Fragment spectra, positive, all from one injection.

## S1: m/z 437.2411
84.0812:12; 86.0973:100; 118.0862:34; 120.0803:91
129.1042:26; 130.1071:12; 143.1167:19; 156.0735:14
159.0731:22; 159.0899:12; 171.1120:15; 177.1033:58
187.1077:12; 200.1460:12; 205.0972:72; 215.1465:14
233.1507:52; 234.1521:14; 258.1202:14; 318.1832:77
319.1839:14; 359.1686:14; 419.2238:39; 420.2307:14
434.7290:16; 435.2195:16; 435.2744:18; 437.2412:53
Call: By mass alone: 118.0862 C5H12NO2+, 86.0973 C5H12N+, 84.0812 C5H10N+. It comes off at 2.3 min.

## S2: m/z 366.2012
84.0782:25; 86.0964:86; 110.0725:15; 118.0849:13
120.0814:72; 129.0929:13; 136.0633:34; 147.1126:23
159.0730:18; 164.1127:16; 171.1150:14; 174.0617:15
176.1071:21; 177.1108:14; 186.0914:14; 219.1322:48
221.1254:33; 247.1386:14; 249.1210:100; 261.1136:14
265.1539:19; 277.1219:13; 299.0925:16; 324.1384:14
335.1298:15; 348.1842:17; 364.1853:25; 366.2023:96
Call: Ion formula C18H28N3O5+; adduct and structure open. This scan alone may not settle the call. It comes off at 2.2 min.

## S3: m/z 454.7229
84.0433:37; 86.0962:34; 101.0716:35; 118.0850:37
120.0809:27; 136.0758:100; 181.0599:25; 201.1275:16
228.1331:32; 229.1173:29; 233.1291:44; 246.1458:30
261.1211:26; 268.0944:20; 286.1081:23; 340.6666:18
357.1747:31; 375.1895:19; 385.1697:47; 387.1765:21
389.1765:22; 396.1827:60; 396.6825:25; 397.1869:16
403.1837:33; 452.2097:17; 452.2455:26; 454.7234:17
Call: By mass alone: 120.0809 C8H10N+, 101.0716 C4H9N2O+, 86.0962 C5H12N+. It comes off at 2.3 min.

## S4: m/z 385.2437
86.0982:49; 120.0820:23 = C8H10N+; 129.1040:25; 132.0992:7
136.0760:14 = C8H10NO+; 143.1185:12 = C7H15N2O+; 150.0636:7; 157.0982:19 = C7H13N2O2+
159.0776:7 = C6H11N2O3+; 162.1005:6; 171.1133:19 = C8H15N2O2+; 203.1039:6 = C8H15N2O4+ (loss of C10H18N2O)
203.1408:25 = C9H19N2O3+ (loss of C9H14N2O2); 215.1380:100 = C10H19N2O3+ (loss of C8H14N2O2); 216.1392:6; 229.1526:45
231.1643:13; 232.2646:6; 245.1275:6; 253.1917:7 = C14H25N2O2+ (loss of C4H8N2O3)
256.1681:8; 270.1812:13 = C13H24N3O3+ (loss of C5H9NO2); 298.2088:17; 339.9412:7
370.2370:6; 378.1904:7; 383.2099:29; 383.7092:8
Call: Likely formula C18H32N4O5 ([M+H]+, ion C18H33N4O5+). This scan alone may not settle the call. (p = 0.87). It comes off at 2.2 min.

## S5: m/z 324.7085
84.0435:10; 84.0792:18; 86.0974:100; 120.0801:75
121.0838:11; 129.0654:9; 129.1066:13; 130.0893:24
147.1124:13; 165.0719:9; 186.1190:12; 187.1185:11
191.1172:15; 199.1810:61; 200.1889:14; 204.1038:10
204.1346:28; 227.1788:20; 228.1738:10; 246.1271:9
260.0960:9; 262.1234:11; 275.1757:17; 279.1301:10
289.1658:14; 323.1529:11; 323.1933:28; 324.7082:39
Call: By mass alone: 86.0974 C5H12N+. It comes off at 2.2 min.

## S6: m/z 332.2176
84.0804:20 = C5H10N+; 86.0974:74 = C5H12N+; 87.0995:12; 121.0656:61 = C8H9O+
122.0714:7; 123.0435:9 = C7H7O2+; 128.1100:9; 129.0997:14
132.0986:8; 149.0610:12 = C9H9O2+ (loss of C6H21N3O3); 167.0699:17 = C9H11O3+ (loss of C6H19N3O2); 173.1285:100 = C8H17N2O2+ (loss of C7H13NO3)
199.1832:8; 201.0818:7; 201.1227:83 = C9H17N2O3+ (loss of C6H13NO2); 202.1282:12
209.1059:7; 219.1344:43 = C9H19N2O4+ (loss of C6H11NO); 223.1544:8 = C10H23O5+ (loss of C5H7N3); 227.1669:10
239.0916:7; 242.0993:7; 245.1108:8; 286.1666:9 = C14H24NO5+ (loss of CH6N2)
310.1444:8; 313.1086:15; 330.2020:8; 332.2206:53 = precursor
Call: Best ion formula, uncertain: C15H30N3O5+. (p = 0.83). It comes off at 2.2 min.
Candidates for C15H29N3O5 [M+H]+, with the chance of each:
- Ser-Leu-Leu, CC(C)CC(NC(=O)C(CC(C)C)NC(=O)C(N)CO)C(=O)O: 0.14
- Ser-Leu-Ile, CCC(C)C(NC(=O)C(CC(C)C)NC(=O)C(N)CO)C(=O)O: 0.08
- Ser-Ile-Leu, CCC(C)C(NC(=O)C(N)CO)C(=O)NC(CC(C)C)C(=O)O: 0.08
- Leu-Ser-Leu, CC(C)CC(N)C(=O)NC(CO)C(=O)NC(CC(C)C)C(=O)O: 0.08
- Ser-Ile-Ile, CCC(C)C(NC(=O)C(NC(=O)C(N)CO)C(C)CC)C(=O)O: 0.06
- none of these: 0.56

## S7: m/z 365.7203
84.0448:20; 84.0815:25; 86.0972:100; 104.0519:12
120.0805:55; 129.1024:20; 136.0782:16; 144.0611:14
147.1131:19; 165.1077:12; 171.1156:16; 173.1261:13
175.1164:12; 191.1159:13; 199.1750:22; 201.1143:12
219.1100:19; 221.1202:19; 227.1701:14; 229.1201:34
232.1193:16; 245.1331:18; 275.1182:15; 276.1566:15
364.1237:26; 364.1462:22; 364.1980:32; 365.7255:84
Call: By mass alone: 86.0972 C5H12N+, 84.0815 C5H10N+, 84.0448 C4H6NO+. It comes off at 2.2 min.

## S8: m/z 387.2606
84.0828:27; 86.0970:100 = C5H12N+; 110.0728:54; 114.0590:21
120.0794:33; 129.1017:52 = C6H13N2O+; 130.0831:21; 132.0810:24 = C9H10N+
136.0745:63; 144.0647:26 = C6H10NO3+; 147.1127:43 = C6H15N2O2+; 157.1008:35 = C12H13+
166.0871:29 = C9H12NO2+; 171.1145:29; 193.0972:50 = C10H13N2O2+ (loss of C8H22N2O3); 203.1399:33 = C9H19N2O3+ (loss of C9H16N2O2)
213.1654:23 = C16H21+ (loss of C2H14N4O5); 215.1385:22 = C10H19N2O3+ (loss of C8H16N2O2); 227.0806:34; 229.1610:21
231.1764:36 = C16H23O+ (loss of C2H12N4O4); 256.1662:32 = C12H22N3O3+ (loss of C6H13NO2); 298.2103:21 = C15H28N3O3+ (loss of C3H7NO2); 331.1847:31
368.1743:20; 385.2009:34; 385.2439:25; 387.2597:51 = precursor
Call: Best ion formula, uncertain: C18H35N4O5+. This ion alone may not settle the call. (p = 0.51). It comes off at 2.2 min.

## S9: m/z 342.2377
86.0963:55 = C5H12N+; 98.0753:5; 120.0822:13 = C8H10N+; 128.0736:6
136.0774:15; 144.0794:6; 159.0932:6 = C10H11N2+ (loss of C7H21NO4); 175.1351:7
193.1234:5 = C12H17O2+ (loss of C5H15N3O2); 199.1450:14 = C10H19N2O2+ (loss of C7H13NO2); 199.1774:14; 200.1939:7
211.1422:16; 221.1349:6; 227.1746:34 = C12H23N2O2+ (loss of C5H9NO2); 229.1557:100 = C11H21N2O3+ (loss of C6H11NO)
230.1577:7; 238.1357:8; 239.1016:7; 255.1616:6
285.1453:7; 285.8181:5; 292.0421:8; 294.1534:8
327.1151:8; 331.1671:6; 335.0784:6; 342.2372:76 = precursor
Call: Likely formula C17H31N3O4 ([M+H]+, ion C17H32N3O4+). (p = 0.82). It comes off at 2.2 min.
Candidates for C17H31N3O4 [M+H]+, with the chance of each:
- diprotin A, CCC(C)C(N)C(=O)N1CCCC1C(=O)NC(C(=O)O)C(C)CC: 0.20
- Ile-Ile-Pro, CCC(C)C(N)C(=O)NC(C(=O)N1CCCC1C(=O)O)C(C)CC: 0.05
- Leu-Ile-Pro, CCC(C)C(NC(=O)C(N)CC(C)C)C(=O)N1CCCC1C(=O)O: 0.05
- Ile-Leu-Pro, CCC(C)C(N)C(=O)NC(CC(C)C)C(=O)N1CCCC1C(=O)O: 0.04
- Leu-Pro-Ile, CCC(C)C(NC(=O)C1CCCN1C(=O)C(N)CC(C)C)C(=O)O: 0.04
- none of these: 0.62

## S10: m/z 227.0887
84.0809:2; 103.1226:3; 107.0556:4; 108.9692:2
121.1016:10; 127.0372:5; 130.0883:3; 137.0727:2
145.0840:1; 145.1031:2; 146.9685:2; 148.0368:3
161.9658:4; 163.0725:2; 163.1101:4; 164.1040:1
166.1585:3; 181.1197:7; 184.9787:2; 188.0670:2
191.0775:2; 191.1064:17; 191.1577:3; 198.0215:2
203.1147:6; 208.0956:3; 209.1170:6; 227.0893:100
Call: Losses from the precursor: CH2O2 + H2O to 163.0725. By mass alone: 84.0809 C5H10N+. It comes off at 2.2 min.

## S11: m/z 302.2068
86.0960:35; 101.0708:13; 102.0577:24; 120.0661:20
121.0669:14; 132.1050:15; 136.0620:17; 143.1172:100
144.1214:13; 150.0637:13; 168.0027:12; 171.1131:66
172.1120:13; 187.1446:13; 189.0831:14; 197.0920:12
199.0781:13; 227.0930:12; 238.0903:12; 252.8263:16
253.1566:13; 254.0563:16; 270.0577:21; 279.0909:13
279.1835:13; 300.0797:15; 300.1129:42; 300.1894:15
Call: Ion formula C14H28N3O4+; adduct and structure open. This scan alone may not settle the call. It comes off at 2.3 min.

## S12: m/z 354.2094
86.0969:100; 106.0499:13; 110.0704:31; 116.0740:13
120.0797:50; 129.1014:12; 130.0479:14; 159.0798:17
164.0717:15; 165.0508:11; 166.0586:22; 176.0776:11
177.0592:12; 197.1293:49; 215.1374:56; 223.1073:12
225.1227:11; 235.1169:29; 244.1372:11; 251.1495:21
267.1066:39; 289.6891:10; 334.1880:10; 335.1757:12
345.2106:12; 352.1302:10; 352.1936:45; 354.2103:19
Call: By mass alone: 106.0499 C3H8NO3+, 86.0969 C5H12N+. It comes off at 2.2 min.

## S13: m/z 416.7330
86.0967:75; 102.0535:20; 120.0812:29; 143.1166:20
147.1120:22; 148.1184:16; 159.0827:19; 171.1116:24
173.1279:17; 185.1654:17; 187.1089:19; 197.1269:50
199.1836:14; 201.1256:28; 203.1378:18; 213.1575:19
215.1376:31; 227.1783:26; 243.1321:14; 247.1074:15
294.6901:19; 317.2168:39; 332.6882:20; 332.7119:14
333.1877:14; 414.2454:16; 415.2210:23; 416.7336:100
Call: By mass alone: 147.1120 C6H15N2O2+, 120.0812 C8H10N+, 86.0967 C5H12N+. It comes off at 2.3 min.

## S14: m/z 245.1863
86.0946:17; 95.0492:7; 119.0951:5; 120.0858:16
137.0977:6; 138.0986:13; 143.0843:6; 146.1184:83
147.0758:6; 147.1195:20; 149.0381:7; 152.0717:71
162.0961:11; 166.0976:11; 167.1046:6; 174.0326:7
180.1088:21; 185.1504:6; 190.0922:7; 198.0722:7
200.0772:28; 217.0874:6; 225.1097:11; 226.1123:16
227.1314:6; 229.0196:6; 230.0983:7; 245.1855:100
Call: Best ion formula, uncertain: C12H25N2O3+. This scan alone may not settle the call. Some main peaks are unassigned, so the spectrum may be mixed. It comes off at 2.3 min.

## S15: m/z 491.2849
86.0975:17 = C5H12N+; 120.0795:10; 129.0984:3; 136.0768:5 = C8H10NO+
143.1185:4 = C7H15N2O+; 159.0749:4; 159.0959:3; 171.1136:5 = C8H15N2O2+
185.1656:6 = C10H21N2O+; 187.1055:3; 187.1420:3; 200.1381:4
201.1419:3; 216.0915:3; 219.1421:3; 229.1254:4
229.1522:3; 244.0904:4; 265.0886:4; 270.1881:4
279.1344:100 = C14H19N2O4+; 280.1363:13; 383.2618:4; 488.2751:6
489.2328:6; 489.2665:7; 489.7211:5; 491.2807:10
Call: Likely formula C25H38N4O6 ([M+H]+, ion C25H39N4O6+). This scan alone may not settle the call. (p = 0.93). It comes off at 2.2 min.
Candidates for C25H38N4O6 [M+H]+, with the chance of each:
- CCC(C)C(NC(=O)C(N)C(C)C)C(=O)N1CCCC1C(=O)NC(Cc1ccc(O)cc1)C(=O)O (in silico): 0.04
- CC(C)CC(N)C(=O)NC(C(=O)N1CCCC1C(=O)NC(Cc1ccc(O)cc1)C(=O)O)C(C)C (in silico): 0.03
- CCC(C)C(N)C(=O)NC(C(=O)N1CCCC1C(=O)NC(Cc1ccc(O)cc1)C(=O)O)C(C)C (in silico): 0.03
- none of these: 0.90

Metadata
Organism or sample type: Mus musculus
Instrument: Bruker impact HD (Q-TOF)
Study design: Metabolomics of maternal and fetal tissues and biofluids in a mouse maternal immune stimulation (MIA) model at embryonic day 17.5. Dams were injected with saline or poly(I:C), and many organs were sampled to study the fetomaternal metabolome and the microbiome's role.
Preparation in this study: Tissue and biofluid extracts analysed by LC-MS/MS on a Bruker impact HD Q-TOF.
Sample: time: embryonic day 17.5; treatment: poly(I:C) (maternal immune stimulation)
Project: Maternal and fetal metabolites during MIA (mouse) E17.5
